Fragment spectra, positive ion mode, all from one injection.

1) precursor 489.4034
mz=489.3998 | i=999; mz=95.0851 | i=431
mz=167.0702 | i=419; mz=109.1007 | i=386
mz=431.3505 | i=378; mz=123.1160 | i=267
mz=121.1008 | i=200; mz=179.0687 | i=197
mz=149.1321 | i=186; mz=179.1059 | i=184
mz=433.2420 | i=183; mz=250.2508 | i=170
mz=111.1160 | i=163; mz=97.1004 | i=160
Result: Tentative formulas, best first: C30H53N2O3+, score 0.63. If right, neutral C30H52N2O3, [M+H]+. Assuming C30H53N2O3+: assigned ions: 431.3505 C28H47O3+, 250.2508 C17H32N+, 179.1059 C11H15O2+, 167.0702 C9H11O3+, 149.1321 C11H17+, 123.1160 C9H15+, 121.1008 C9H13+, 111.1160 C8H15+, 109.1007 C8H13+, 97.1004 C7H13+, 95.0851 C7H11+. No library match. Retention time: 989 s.

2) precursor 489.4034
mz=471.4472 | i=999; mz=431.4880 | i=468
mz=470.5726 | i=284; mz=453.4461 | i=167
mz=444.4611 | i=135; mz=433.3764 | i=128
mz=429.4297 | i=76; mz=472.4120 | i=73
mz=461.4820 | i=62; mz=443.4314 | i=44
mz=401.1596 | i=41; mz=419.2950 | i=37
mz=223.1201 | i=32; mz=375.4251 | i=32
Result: Ion formula probably C30H53N2O3+. A better scan would help confirm this. Some main peaks are unassigned, so the spectrum may be mixed. Retention time: 990 s.

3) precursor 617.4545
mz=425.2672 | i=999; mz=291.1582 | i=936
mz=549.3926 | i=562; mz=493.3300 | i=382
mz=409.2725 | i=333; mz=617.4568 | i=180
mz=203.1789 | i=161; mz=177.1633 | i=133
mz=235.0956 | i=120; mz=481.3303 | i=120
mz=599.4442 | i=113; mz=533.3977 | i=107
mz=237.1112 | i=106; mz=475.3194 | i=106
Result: Neutral losses: H2O to 599.4442, C5H8 to 549.3926. Tentative formulas, best first: C41H61O4+, score 0.87. If right, neutral C41H60O4, [M+H]+. Assuming C41H61O4+: assigned ions: 599.4442 C41H59O3+, 549.3926 C36H53O4+, 533.3977 C36H53O3+, 493.3300 C32H45O4+, 481.3303 C31H45O4+, 475.3194 C32H43O3+, 425.2672 C27H37O4+, 409.2725 C27H37O3+, 291.1582 C17H23O4+, 237.1112 C13H17O4+, 235.0956 C13H15O4+, 203.1789 C15H23+, 177.1633 C13H21+. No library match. Retention time: 990 s.

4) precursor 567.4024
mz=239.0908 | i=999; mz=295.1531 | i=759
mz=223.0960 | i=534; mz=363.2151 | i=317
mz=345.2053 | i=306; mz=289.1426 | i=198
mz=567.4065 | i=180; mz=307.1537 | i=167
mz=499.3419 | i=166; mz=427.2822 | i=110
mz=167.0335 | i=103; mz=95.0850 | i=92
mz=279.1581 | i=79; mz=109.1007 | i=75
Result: Tentatively Furoadhyperforin B, CCC(C)C(=O)C12C(=O)C3=C(OC(C(C)(C)O)C3)C(CC=C(C)C)(CC(CC=C(C)C)C1(C)CCC=C(C)C)C2=O or a related isomer (C36H54O5, [M+H]+). Likely class: Prenol lipids. Retention time: 991 s.
Assigned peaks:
  567.4065: C36H55O5+ (precursor)
  499.3419: C31H47O5+ (C5H8 lost)
  427.2822: C27H39O4+
  363.2151: C21H31O5+
  345.2053: C21H29O4+
  307.1537: C17H23O5+
  295.1531: C16H23O5+
  289.1426: C17H21O4+
  279.1581: C16H23O4+
  239.0908: C12H15O5+
  223.0960: C12H15O4+
  167.0335: C8H7O4+
  109.1007: C8H13+
  95.0850: C7H11+

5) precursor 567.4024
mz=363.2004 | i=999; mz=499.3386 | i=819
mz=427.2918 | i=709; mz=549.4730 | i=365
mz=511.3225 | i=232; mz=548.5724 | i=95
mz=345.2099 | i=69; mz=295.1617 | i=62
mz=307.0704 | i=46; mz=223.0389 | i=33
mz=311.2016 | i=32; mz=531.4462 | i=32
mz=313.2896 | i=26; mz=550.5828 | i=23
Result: Ion formula probably C36H55O5+. Some main peaks are unassigned, so the spectrum may be mixed. Retention time: 991 s.

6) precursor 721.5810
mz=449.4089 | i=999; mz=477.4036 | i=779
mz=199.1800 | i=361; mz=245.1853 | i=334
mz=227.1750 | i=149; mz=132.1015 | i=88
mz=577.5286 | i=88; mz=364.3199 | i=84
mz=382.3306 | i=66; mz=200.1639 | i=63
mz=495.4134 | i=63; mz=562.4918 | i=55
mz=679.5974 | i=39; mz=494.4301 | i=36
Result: Low-mass fragments fit 132.1015 C6H14NO2+. Tentative formulas, best first: C39H82N2O7P+, score 0.14; C41H77N4O6+, score 0.11. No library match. Retention time: 991 s.

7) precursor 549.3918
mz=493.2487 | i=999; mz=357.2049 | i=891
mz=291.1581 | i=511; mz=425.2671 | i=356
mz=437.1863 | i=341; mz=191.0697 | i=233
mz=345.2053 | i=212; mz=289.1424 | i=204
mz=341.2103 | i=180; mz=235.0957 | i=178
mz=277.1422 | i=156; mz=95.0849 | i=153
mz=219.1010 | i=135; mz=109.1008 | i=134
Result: Ion formula probably C36H53O4+. Retention time: 993 s.
Assigned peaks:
  425.2671: C27H37O4+
  357.2049: C22H29O4+
  345.2053: C21H29O4+
  341.2103: C22H29O3+
  291.1581: C17H23O4+
  289.1424: C17H21O4+
  277.1422: C16H21O4+
  235.0957: C13H15O4+
  219.1010: C13H15O3+
  191.0697: C11H11O3+
  109.1008: C8H13+
  95.0849: C7H11+

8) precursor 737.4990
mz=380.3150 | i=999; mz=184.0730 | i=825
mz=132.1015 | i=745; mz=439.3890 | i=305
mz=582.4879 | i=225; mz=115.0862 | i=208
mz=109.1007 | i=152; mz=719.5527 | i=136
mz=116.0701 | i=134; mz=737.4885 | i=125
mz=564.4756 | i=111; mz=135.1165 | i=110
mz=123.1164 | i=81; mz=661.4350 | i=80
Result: Low-mass fragments fit 135.1165 C10H15+, 132.1015 C6H14NO2+, 123.1164 C9H15+, 116.0701 C5H10NO2+, 115.0862 C5H11N2O+, 109.1007 C8H13+. No formula scored well. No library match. Retention time: 994 s.

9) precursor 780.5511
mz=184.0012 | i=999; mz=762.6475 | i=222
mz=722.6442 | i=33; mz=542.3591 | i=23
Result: Ion formula probably C44H79NO8P+. Retention time: 995 s.

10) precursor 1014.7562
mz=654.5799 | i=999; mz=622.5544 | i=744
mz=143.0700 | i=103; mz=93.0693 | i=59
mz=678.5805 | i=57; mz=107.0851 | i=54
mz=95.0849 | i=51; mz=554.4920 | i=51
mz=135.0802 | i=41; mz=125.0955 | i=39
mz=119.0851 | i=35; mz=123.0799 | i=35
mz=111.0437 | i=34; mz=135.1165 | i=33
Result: Low-mass fragments fit 143.0700 C7H11O3+, 107.0851 C8H11+, 95.0849 C7H11+, 93.0693 C7H9+. No formula scored well. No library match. Retention time: 996 s.

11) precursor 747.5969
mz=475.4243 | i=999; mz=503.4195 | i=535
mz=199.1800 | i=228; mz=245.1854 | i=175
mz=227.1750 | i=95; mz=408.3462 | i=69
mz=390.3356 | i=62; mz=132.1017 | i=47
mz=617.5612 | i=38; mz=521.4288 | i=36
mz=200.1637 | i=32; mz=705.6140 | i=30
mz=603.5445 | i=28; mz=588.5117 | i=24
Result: Tentative formulas, best first: C41H84N2O7P+, score 0.61. If right, neutral C41H83N2O7P, [M+H]+. Assuming C41H84N2O7P+: assigned ions: 503.4195 C29H60O4P+, 475.4243 C28H60O3P+, 408.3462 C25H46NO3+, 390.3356 C25H44NO2+, 245.1854 C12H25N2O3+, 227.1750 C12H23N2O2+, 199.1800 C11H23N2O+, 132.1017 C6H14NO2+. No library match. Retention time: 997 s.

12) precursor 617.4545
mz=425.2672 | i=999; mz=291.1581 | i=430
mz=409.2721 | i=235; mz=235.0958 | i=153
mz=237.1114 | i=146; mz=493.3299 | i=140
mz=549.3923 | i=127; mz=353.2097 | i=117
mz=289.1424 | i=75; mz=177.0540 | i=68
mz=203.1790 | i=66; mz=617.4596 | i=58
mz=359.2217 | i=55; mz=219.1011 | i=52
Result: Neutral losses: C5H8 to 549.3923. Tentative formulas, best first: C41H61O4+, score 0.87. If right, neutral C41H60O4, [M+H]+. Assuming C41H61O4+: fragments: 549.3923 C36H53O4+, 493.3299 C32H45O4+, 425.2672 C27H37O4+, 409.2721 C27H37O3+, 359.2217 C22H31O4+, 353.2097 C23H29O3+, 291.1581 C17H23O4+, 289.1424 C17H21O4+, 237.1114 C13H17O4+, 235.0958 C13H15O4+, 219.1011 C13H15O3+, 203.1790 C15H23+, 177.0540 C10H9O3+. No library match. Retention time: 999 s.

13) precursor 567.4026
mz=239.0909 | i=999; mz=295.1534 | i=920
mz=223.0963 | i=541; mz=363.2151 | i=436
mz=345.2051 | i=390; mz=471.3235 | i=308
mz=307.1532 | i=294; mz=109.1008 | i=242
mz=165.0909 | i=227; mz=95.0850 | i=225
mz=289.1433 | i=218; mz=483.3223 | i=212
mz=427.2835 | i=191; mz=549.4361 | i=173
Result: Tentatively Furoadhyperforin B, CCC(C)C(=O)C12C(=O)C3=C(OC(C(C)(C)O)C3)C(CC=C(C)C)(CC(CC=C(C)C)C1(C)CCC=C(C)C)C2=O or a related isomer (C36H54O5, [M+H]+). Likely class: Prenol lipids. Retention time: 1002 s.
Assigned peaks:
  483.3223: C34H43O2+ (C2H12O3 lost)
  471.3235: C33H43O2+ (C3H12O3 lost)
  427.2835: C27H39O4+
  363.2151: C21H31O5+
  345.2051: C21H29O4+
  307.1532: C17H23O5+
  295.1534: C16H23O5+
  289.1433: C17H21O4+
  239.0909: C12H15O5+
  223.0963: C12H15O4+
  165.0909: C10H13O2+
  109.1008: C8H13+
  95.0850: C7H11+

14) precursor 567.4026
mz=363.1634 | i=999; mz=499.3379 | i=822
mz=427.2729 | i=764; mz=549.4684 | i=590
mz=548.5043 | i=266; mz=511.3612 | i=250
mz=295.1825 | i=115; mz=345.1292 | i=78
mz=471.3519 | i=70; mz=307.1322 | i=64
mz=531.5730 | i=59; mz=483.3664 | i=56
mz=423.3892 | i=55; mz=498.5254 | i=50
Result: The ion is C36H55O5+. A better scan would help confirm this. Retention time: 1002 s.

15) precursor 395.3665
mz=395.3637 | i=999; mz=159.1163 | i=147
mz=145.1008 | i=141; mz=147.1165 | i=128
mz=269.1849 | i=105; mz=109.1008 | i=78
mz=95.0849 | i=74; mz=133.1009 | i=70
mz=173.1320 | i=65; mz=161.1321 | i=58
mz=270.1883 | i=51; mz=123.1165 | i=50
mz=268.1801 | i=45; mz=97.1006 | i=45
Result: Ion formula probably C29H47+. Likely class: Steroids and steroid derivatives. Retention time: 1004 s.
Assigned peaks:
  395.3637: C29H47+ (precursor)
  173.1320: C13H17+
  161.1321: C12H17+
  159.1163: C12H15+
  147.1165: C11H15+
  145.1008: C11H13+
  133.1009: C10H13+
  123.1165: C9H15+
  109.1008: C8H13+
  97.1006: C7H13+
  95.0849: C7H11+
Candidates, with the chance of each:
  Ikshusterol, CCC(CCC(C)C1CCC2C3C(O)C=C4CC(O)CCC4(C)C3CCC12C)C(C)C as [M+H-2H2O]+: 19%
  Stigmast-4-ene-3,6-diol, CCC(CCC(C)C1CCC2C3CC(O)C4=CC(O)CCC4(C)C3CCC12C)C(C)C as [M+H-2H2O]+: 4%
  CCC(CCC(C)C1CCC2C3C=CC4=CC=CCC4(C)C3CCC12C)C(C)C as [M+H]+: 4%
  other: 73%

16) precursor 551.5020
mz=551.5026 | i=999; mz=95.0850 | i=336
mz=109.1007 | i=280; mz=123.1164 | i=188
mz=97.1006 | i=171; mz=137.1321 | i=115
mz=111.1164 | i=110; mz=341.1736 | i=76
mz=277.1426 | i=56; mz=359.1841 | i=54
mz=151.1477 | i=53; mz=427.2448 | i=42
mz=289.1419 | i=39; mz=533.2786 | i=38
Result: The ion is C35H67O4+. Likely class: Glycerolipids. A better scan would help confirm this. Retention time: 1004 s.
Assigned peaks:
  551.5026: C35H67O4+ (precursor)
  151.1477: C11H19+
  137.1321: C10H17+
  123.1164: C9H15+
  111.1164: C8H15+
  109.1007: C8H13+
  97.1006: C7H13+
  95.0850: C7H11+

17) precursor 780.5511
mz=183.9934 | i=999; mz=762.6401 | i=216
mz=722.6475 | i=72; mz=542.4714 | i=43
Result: A weak lead: PC 36:5, C44H78NO8P, [M+H]+. Retention time: 1005 s.

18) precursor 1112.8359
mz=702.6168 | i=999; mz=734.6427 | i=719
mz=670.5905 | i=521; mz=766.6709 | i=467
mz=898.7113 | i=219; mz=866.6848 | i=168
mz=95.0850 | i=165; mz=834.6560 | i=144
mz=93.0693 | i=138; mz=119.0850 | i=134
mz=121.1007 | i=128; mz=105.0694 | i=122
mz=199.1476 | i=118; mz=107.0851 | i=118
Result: Low-mass fragments fit 121.1007 C9H13+, 119.0850 C9H11+, 107.0851 C8H11+, 105.0694 C8H9+, 95.0850 C7H11+, 93.0693 C7H9+. No formula scored well. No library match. Retention time: 1006 s.

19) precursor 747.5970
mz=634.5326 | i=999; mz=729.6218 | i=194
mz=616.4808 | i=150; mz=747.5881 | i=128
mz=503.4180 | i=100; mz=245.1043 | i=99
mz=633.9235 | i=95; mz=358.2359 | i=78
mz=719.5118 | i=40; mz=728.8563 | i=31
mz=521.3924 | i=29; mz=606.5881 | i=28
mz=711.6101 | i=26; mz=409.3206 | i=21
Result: Tentative formulas, best first: C41H84N2O7P+, score 0.23. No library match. Retention time: 1008 s.

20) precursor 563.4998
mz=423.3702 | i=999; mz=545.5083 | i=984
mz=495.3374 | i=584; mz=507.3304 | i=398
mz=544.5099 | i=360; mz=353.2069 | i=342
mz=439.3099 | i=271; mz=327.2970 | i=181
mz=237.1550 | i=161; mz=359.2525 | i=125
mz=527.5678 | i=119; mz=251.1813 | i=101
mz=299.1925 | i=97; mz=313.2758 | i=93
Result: The ion is C36H67O4+. A better scan would help confirm this. Some main peaks are unassigned, so the spectrum may be mixed. Retention time: 1008 s.

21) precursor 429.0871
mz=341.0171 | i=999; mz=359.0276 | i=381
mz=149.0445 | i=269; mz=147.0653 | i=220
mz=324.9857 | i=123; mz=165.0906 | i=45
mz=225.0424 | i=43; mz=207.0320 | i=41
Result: Reads as siloxane background ion. Retention time: 1010 s.

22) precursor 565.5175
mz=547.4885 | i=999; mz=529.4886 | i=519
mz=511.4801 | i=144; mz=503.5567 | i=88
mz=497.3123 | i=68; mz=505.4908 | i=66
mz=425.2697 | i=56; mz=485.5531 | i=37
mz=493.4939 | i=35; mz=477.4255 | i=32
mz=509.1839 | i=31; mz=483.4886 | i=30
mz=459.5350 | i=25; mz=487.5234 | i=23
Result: Ion formula probably C36H69O4+. Some main peaks are unassigned, so the spectrum may be mixed. Retention time: 1013 s.

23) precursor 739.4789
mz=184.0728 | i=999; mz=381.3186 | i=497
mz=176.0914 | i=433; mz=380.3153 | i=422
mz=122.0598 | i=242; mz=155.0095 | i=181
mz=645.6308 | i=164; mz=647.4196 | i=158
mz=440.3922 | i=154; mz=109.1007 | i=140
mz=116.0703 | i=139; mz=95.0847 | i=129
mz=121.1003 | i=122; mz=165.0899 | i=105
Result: Low-mass fragments fit 122.0598 C7H8NO+, 121.1003 C9H13+, 116.0703 C5H10NO2+, 109.1007 C8H13+, 95.0847 C7H11+. No formula scored well. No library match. Retention time: 1013 s.

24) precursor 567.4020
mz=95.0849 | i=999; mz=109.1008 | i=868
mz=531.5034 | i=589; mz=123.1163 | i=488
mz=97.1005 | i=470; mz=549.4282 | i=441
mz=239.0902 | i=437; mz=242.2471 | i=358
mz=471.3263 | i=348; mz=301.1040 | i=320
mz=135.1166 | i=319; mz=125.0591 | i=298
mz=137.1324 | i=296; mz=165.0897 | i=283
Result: Tentatively Furoadhyperforin B, CCC(C)C(=O)C12C(=O)C3=C(OC(C(C)(C)O)C3)C(CC=C(C)C)(CC(CC=C(C)C)C1(C)CCC=C(C)C)C2=O or a related isomer (C36H54O5, [M+H]+). Likely class: Prenol lipids. A better scan would help confirm this. Retention time: 1014 s.
Assigned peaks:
  471.3263: C33H43O2+ (C3H12O3 lost)
  239.0902: C12H15O5+
  165.0897: C10H13O2+
  137.1324: C10H17+
  135.1166: C10H15+
  125.0591: C7H9O2+
  123.1163: C9H15+
  109.1008: C8H13+
  97.1005: C7H13+
  95.0849: C7H11+

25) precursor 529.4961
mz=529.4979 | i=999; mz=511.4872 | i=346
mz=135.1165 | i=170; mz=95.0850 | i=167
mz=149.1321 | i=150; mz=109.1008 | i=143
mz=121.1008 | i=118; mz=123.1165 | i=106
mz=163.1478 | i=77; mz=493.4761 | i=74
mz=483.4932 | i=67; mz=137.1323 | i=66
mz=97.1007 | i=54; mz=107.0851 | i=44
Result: Ion formula probably C36H65O2+. Retention time: 1016 s.
Assigned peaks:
  529.4979: C36H65O2+ (precursor)
  511.4872: C36H63O+ (H2O lost)
  493.4761: C36H61+ (2 H2O lost)
  483.4932: C35H63+ (CH2O2 lost)
  163.1478: C12H19+
  149.1321: C11H17+
  137.1323: C10H17+
  135.1165: C10H15+
  123.1165: C9H15+
  121.1008: C9H13+
  109.1008: C8H13+
  107.0851: C8H11+
  97.1007: C7H13+
  95.0850: C7H11+

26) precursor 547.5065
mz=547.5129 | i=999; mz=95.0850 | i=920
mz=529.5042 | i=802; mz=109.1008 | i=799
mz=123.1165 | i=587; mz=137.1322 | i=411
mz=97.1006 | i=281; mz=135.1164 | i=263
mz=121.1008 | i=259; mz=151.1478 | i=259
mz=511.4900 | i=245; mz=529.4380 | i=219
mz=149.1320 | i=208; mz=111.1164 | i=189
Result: Low-mass fragments fit 151.1478 C11H19+, 149.1320 C11H17+, 137.1322 C10H17+, 135.1164 C10H15+, 123.1165 C9H15+, 121.1008 C9H13+, 111.1164 C8H15+, 109.1008 C8H13+, 97.1006 C7H13+, 95.0850 C7H11+. No formula scored well. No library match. Retention time: 1016 s.

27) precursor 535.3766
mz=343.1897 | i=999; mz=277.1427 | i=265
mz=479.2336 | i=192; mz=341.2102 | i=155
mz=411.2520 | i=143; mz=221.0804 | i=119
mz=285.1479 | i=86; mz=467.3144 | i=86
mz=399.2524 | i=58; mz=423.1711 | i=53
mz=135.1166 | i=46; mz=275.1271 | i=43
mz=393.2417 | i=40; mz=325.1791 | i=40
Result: Ion formula probably C35H51O4+. Likely class: Prenol lipids. Retention time: 1019 s.
Assigned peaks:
  467.3144: C30H43O4+ (C5H8 lost)
  411.2520: C26H35O4+
  399.2524: C25H35O4+
  393.2417: C26H33O3+
  343.1897: C21H27O4+
  341.2102: C22H29O3+
  325.1791: C21H25O3+
  285.1479: C18H21O3+
  277.1427: C16H21O4+
  275.1271: C16H19O4+
  221.0804: C12H13O4+
  135.1166: C10H15+

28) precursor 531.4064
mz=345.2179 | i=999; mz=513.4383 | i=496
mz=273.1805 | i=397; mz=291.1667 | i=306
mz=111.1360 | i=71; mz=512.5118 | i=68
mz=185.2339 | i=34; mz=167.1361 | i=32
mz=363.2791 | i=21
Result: Ion formula probably C30H59O5S+. A better scan would help confirm this. Some main peaks are unassigned, so the spectrum may be mixed. Retention time: 1022 s.

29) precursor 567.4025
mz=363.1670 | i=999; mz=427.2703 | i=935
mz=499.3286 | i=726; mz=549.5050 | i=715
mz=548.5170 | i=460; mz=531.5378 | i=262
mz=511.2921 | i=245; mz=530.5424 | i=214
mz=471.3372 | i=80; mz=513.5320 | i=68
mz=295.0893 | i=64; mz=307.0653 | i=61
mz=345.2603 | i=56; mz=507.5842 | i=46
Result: The ion is C36H55O5+. A better scan would help confirm this. Some main peaks are unassigned, so the spectrum may be mixed. Retention time: 1023 s.

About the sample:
Source given for the study: soil microbial community
MS platform: LTQ Orbitrap Velos Pro
This injection: material: arid grassland soil; time: 0 min after wet-up; method: LC-MS/MS positive mode, reversed-phase lipidomics; treatment: dry soil, no rewetting
Title: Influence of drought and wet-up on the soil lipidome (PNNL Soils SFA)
Keywords: soil lipidomics, drought, wet-up
